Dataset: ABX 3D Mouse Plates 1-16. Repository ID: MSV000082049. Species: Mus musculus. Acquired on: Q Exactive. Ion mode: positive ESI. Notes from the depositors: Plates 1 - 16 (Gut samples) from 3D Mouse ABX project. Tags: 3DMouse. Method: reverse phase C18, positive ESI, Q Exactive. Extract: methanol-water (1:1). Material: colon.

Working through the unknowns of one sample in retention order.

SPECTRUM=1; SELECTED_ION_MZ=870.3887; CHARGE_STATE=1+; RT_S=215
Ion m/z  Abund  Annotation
70.0656  0.328  C4H8N+
72.0811  0.180  C4H10N+
74.0605  0.115  C3H8NO+
84.0447  0.120  C4H6NO+
86.0967  1.000  C5H12N+
110.0715  0.056  C5H8N3+
120.0812  0.148  C8H10N+
136.0760  0.650  C8H10NO+
201.1239  0.920  C9H17N2O3+
217.0821  0.175  C8H13N2O5+
229.1187  0.366  C10H17N2O4+
249.1608  0.107  C14H21N2O2+
251.1036  0.154
279.0980  0.109  C13H15N2O5+
312.1562  0.057
319.1674  0.129  C18H19N6+
330.1656  0.054
445.1971  0.110
$$$$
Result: Ion formula probably C38H60N7O14S+.

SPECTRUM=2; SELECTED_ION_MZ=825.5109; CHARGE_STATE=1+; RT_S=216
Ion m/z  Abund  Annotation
70.0656  1.000  C4H8N+
72.0812  0.113  C4H10N+
86.0967  0.831  C5H12N+
102.0553  0.080  C4H8NO2+
127.0867  0.091  C6H11N2O+
155.0818  0.632  C7H11N2O2+
183.1497  0.113  C10H19N2O+
187.0713  0.079  C7H11N2O4+
197.1285  0.089  C10H17N2O2+
199.1807  0.348  C11H23N2O+
203.1394  0.078  C9H19N2O3+
227.1761  0.277  C12H23N2O2+
243.1338  0.085  C11H19N2O4+
256.1300  0.131
284.1245  0.785  C12H18N3O5+
369.2135  0.130
397.2087  0.281
486.2571  0.554  C21H36N5O8+
$$$$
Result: Ion formula probably C39H69N8O11+.

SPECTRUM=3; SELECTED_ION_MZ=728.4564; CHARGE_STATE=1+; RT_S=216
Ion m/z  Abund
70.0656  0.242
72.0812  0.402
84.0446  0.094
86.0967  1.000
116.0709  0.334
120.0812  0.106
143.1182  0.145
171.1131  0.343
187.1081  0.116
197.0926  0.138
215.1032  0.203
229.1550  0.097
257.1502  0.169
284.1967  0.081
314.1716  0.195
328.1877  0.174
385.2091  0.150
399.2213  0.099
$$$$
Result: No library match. No formula scored well. By mass alone: 171.1131 C8H15N2O2+, 143.1182 C7H15N2O+, 120.0812 C8H10N+, 116.0709 C5H10NO2+, 86.0967 C5H12N+, 84.0446 C4H6NO+, 72.0812 C4H10N+, 70.0656 C4H8N+. Commonly read as 86.0967 (leucine or isoleucine immonium), 70.0656 (proline immonium), though other structures fit.

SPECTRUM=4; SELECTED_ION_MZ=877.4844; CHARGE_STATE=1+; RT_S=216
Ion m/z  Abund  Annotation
70.0656  1.000  C4H8N+
72.0812  0.372  C4H10N+
86.0967  0.567  C5H12N+
120.0815  0.098  C8H10N+
125.0712  0.420  C6H9N2O+
136.0761  0.287  C8H10NO+
159.0919  0.319  C10H11N2+
185.1653  0.637  C10H21N2O+
213.1602  0.967  C11H21N2O2+
235.1448  0.090  C13H19N2O2+
256.1457  0.377  C15H18N3O+
284.1397  0.601  C16H18N3O2+
289.1180  0.126  C15H17N2O4+
306.1445  0.121  C15H20N3O4+
312.2284  0.255  C16H30N3O3+
385.1856  0.146  C19H29O8+
403.1990  0.588
566.2590  0.101  C24H36N7O9+
$$$$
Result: Likely Spinorphin, CC(C)CC(N)C(=O)NC(C(=O)NC(C(=O)NC(Cc1ccc(O)cc1)C(=O)N1CCCC1C(=O)NC(Cc1c[nH]c2ccccc12)C(=O)NC(C(=O)O)C(C)O)C(C)C)C(C)C or a close isomer (C45H64N8O10, [M+H]+). Likely class: Polypeptides.
Ranked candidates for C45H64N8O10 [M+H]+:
72% Spinorphin, CC(C)CC(N)C(=O)NC(C(=O)NC(C(=O)NC(Cc1ccc(O)cc1)C(=O)N1CCCC1C(=O)NC(Cc1c[nH]c2ccccc12)C(=O)NC(C(=O)O)C(C)O)C(C)C)C(C)C
28% none of these

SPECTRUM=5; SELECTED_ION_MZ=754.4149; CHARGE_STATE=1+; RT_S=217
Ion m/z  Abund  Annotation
56.0499  0.065  C3H6N+
70.0656  0.836  C4H8N+
72.0812  0.598  C4H10N+
84.0446  0.148  C4H6NO+
84.0810  0.425  C5H10N+
86.0967  1.000  C5H12N+
88.0396  0.056  C3H6NO2+
102.0554  0.086  C4H8NO2+
104.0531  0.077
110.0716  0.406  C5H8N3+
120.0811  0.333  C8H10N+
129.1028  0.228
136.0760  0.160  C8H10NO+
155.0819  0.055  C7H11N2O2+
183.1498  0.154  C10H19N2O+
211.1438  0.067  C11H19N2O2+
542.2637  0.062
754.4096  0.235  C36H57N7NaO9+ precursor
$$$$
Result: Ion formula probably C36H57N7NaO9+. Another ion of the same compound would help confirm this.

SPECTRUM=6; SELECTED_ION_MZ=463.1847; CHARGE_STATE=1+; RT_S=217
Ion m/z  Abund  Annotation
70.0655  0.060  C4H8N+
72.0811  0.037  C4H10N+
84.0447  0.007
84.0811  0.024  C5H10N+
86.0967  0.181  C5H12N+
87.1004  0.008
104.0532  0.011
110.0716  0.030
116.0707  0.007  C5H10NO2+
120.0812  0.060  C8H10N+
126.0224  0.008
129.1028  0.009
130.0652  0.008  C9H8N+
199.0366  0.038  C10H8NaO3+
219.1135  0.022  C12H15N2O2+
287.1368  0.024  C14H20N2NaO3+
455.3996  0.007
463.1849  1.000  C24H28N2NaO6+ precursor
$$$$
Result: Tentatively Diferuloyl putrescine, COc1cc(C=CC(=O)NCCCCNC(=O)C=Cc2ccc(O)c(OC)c2)ccc1O (C24H28N2O6, [M+Na]+). Likely class: Cinnamic acids and derivatives.
Ranked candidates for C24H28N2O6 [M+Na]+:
66% Diferuloyl putrescine, COc1cc(C=CC(=O)NCCCCNC(=O)C=Cc2ccc(O)c(OC)c2)ccc1O
5% COc1ccc(C=CC(=O)NCCCCNC(=O)C=Cc2ccc(OC)c(O)c2)cc1O
29% none of these

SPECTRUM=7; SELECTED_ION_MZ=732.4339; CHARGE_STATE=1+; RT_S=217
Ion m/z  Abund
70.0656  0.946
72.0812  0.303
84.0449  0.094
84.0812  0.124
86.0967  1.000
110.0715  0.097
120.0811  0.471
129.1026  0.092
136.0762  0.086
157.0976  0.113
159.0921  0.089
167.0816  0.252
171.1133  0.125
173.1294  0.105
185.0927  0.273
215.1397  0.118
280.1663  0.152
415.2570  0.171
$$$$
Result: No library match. No formula scored well. By mass alone: 171.1133 C8H15N2O2+, 159.0921 C10H11N2+, 157.0976 C7H13N2O2+, 136.0762 C8H10NO+, 120.0811 C8H10N+, 110.0715 C5H8N3+, 86.0967 C5H12N+, 84.0812 C5H10N+, 84.0449 C4H6NO+, 72.0812 C4H10N+, 70.0656 C4H8N+. Commonly read as 120.0811 (phenylalanine immonium), 86.0967 (leucine or isoleucine immonium), 70.0656 (proline immonium), though other structures fit.

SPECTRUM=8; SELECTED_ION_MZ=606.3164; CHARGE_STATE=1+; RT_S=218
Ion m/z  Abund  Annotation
70.0656  0.453  C4H8N+
72.0812  0.382  C4H10N+
84.0447  0.096  C4H6NO+
84.0812  0.193  C5H10N+
86.0967  0.715  C5H12N+
102.0555  0.045  C4H8NO2+
107.0491  0.147  C7H7O+
110.0716  0.150  C5H8N3+
120.0810  0.335  C8H10N+
129.1025  0.103
136.0760  0.103  C8H10NO+
201.1236  0.043  C9H17N2O3+
206.1181  1.000  C12H16NO2+
229.1559  0.125  C11H21N2O3+
277.1909  0.427  C16H25N2O2+
440.2559  0.337  C25H34N3O4+
441.2501  0.087
458.2656  0.106  C25H36N3O5+
$$$$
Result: Ion formula probably C29H44N5O9+. This scan alone may not settle the call.

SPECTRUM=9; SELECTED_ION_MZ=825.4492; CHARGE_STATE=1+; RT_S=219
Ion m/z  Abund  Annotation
70.0656  0.992  C4H8N+
72.0812  0.294  C4H10N+
84.0449  0.131  C4H6NO+
86.0967  1.000  C5H12N+
120.0811  0.192  C8H10N+
136.0761  0.112  C8H10NO+
155.0819  0.442  C7H11N2O2+
199.1806  0.210  C11H23N2O+
223.1088  0.125  C11H15N2O3+
227.1754  0.127  C12H23N2O2+
284.1244  0.414  C12H18N3O5+
312.1688  0.214
324.1897  0.130
397.2103  0.144
486.2575  0.339  C21H36N5O8+
496.2558  0.318
508.2812  0.106  C29H38N3O5+
825.4506  0.391  C41H61N8O10+ precursor
$$$$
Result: Ion formula probably C41H61N8O10+. This scan alone may not settle the call.

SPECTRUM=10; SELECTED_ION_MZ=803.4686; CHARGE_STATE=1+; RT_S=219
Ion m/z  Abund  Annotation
70.0656  0.837  C4H8N+
72.0812  0.354  C4H10N+
86.0967  0.908  C5H12N+
120.0811  1.000  C8H10N+
143.1182  0.313  C7H15N2O+
157.0977  0.201  C7H13N2O2+
167.0819  0.681  C8H11N2O2+
171.1132  0.304  C8H15N2O2+
185.0926  0.614  C8H13N2O3+
185.1653  0.097  C10H21N2O+
245.1292  0.088  C14H17N2O2+
270.1816  0.110  C13H24N3O3+
280.1660  0.440  C14H22N3O3+
298.1765  0.338  C14H24N3O4+
314.1496  0.166  C17H20N3O3+
318.1801  0.107
397.2458  0.139
486.2940  0.152  C22H40N5O7+
$$$$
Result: Ion formula probably C39H63N8O10+.

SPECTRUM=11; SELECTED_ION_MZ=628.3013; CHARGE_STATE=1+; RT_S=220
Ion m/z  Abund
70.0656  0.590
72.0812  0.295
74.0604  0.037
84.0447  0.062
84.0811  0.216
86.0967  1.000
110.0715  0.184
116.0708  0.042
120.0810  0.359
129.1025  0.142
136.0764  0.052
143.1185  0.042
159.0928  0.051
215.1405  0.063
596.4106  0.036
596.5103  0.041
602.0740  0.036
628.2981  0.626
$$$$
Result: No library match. No formula scored well. By mass alone: 136.0764 C8H10NO+, 120.0810 C8H10N+, 110.0715 C5H8N3+, 86.0967 C5H12N+, 84.0811 C5H10N+, 84.0447 C4H6NO+, 72.0812 C4H10N+, 70.0656 C4H8N+. Commonly read as 120.0810 (phenylalanine immonium), 110.0715 (histidine immonium), 86.0967 (leucine or isoleucine immonium), though other structures fit.

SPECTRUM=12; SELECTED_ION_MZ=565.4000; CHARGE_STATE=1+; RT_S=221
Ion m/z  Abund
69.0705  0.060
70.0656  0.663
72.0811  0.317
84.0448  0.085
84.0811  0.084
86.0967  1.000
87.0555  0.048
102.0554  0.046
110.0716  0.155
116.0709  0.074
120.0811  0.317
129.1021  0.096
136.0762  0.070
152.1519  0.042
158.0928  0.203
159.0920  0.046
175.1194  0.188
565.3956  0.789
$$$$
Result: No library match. No formula scored well. By mass alone: 158.0928 C6H12N3O2+, 136.0762 C8H10NO+, 120.0811 C8H10N+, 116.0709 C5H10NO2+, 110.0716 C5H8N3+, 86.0967 C5H12N+, 84.0811 C5H10N+, 84.0448 C4H6NO+, 72.0811 C4H10N+, 70.0656 C4H8N+, 69.0705 C5H9+. Commonly read as 120.0811 (phenylalanine immonium), 110.0716 (histidine immonium), 86.0967 (leucine or isoleucine immonium), though other structures fit.

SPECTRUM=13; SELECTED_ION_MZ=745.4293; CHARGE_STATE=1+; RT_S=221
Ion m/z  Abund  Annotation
70.0656  0.304  C4H8N+
72.0812  0.197  C4H10N+
84.0448  0.079  C4H6NO+
84.0811  0.071  C5H10N+
86.0967  1.000  C5H12N+
110.0715  0.123  C5H8N3+
120.0811  0.192  C8H10N+
129.1026  0.090
130.0659  0.073  C9H8N+
159.0917  0.221  C10H11N2+
187.0875  0.100  C11H11N2O+
200.1431  0.073  C14H18N+
227.1548  0.086  C15H19N2+
255.1494  0.147  C16H19N2O+
269.1617  0.099  C12H21N4O3+
272.1759  0.202  C16H22N3O+
297.1577  0.089
300.1710  0.042  C17H22N3O2+
$$$$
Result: Ion formula probably C36H57N8O9+.

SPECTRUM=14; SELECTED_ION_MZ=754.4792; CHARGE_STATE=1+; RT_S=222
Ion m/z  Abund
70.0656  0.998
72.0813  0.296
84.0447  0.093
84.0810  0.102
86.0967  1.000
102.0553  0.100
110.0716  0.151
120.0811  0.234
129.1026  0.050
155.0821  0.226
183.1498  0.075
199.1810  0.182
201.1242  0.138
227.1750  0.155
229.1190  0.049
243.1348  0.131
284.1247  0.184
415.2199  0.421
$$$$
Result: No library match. No formula scored well. By mass alone: 155.0821 C7H11N2O2+, 120.0811 C8H10N+, 110.0716 C5H8N3+, 102.0553 C4H8NO2+, 86.0967 C5H12N+, 84.0810 C5H10N+, 84.0447 C4H6NO+, 72.0813 C4H10N+, 70.0656 C4H8N+. Commonly read as 120.0811 (phenylalanine immonium), 110.0716 (histidine immonium), 86.0967 (leucine or isoleucine immonium), though other structures fit.

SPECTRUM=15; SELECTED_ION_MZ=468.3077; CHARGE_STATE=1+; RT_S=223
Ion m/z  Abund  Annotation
67.0550  0.028
70.0656  0.151  C4H8N+
72.0812  0.087  C4H10N+
81.0705  0.022
84.0810  0.034
86.0967  0.304  C5H12N+
109.1013  0.029
110.0715  0.686  C5H8N3+
120.0814  0.085  C8H10N+
121.1015  0.026
129.1024  0.024
156.0772  1.000  C6H10N3O2+
157.0795  0.022
219.2470  0.020
343.1652  0.026
344.1758  0.027
422.3001  0.021
468.3087  0.471  C24H42N3O6+ precursor
$$$$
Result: Ion formula probably C24H42N3O6+. This scan alone may not settle the call.
